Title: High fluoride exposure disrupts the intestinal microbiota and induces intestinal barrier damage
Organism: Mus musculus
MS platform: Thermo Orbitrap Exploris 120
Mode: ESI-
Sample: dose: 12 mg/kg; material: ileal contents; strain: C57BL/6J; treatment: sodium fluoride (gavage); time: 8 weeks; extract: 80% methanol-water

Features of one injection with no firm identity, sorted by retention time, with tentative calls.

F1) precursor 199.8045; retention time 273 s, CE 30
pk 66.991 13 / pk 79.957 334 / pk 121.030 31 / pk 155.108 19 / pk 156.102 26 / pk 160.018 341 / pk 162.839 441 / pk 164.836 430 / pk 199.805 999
Likely inorganic or metal-containing ion.

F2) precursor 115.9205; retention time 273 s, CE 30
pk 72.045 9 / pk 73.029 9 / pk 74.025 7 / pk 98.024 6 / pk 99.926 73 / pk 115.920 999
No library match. No confident formula.

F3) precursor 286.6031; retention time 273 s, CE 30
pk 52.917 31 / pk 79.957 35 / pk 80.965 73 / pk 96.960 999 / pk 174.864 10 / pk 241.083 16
Likely inorganic or metal-containing ion.

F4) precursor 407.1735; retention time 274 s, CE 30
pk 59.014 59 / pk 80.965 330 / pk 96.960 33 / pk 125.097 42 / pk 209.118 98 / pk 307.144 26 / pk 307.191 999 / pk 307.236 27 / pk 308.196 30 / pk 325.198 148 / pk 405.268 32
C18H31O8S-; most likely C18H32O8S as [M-H]-. No structure assigned.
Peaks:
59.014 C2H3O2-
80.965 HO3S-
125.097 C8H13O-
209.118 C12H17O3- (C6H14O5S lost)
307.191 C18H27O4- (H4O4S lost)

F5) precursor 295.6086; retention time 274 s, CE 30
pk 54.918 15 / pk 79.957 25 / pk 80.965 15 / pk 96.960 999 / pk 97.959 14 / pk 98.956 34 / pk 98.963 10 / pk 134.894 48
Likely inorganic or metal-containing ion.

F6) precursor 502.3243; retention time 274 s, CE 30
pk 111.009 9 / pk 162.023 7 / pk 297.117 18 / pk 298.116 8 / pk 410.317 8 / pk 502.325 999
Tentative composition C30H45O6-. The selected precursor is its M+1 isotope peak.

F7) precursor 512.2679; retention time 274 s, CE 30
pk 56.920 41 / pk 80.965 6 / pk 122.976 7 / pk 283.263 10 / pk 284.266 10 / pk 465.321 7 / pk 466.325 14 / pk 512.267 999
Tentative composition C26H42NO7S-. May be an in-source fragment.

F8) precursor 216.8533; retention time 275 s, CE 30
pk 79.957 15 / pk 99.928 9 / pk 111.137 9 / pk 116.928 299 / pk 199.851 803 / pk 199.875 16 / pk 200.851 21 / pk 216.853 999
Likely inorganic or metal-containing ion.
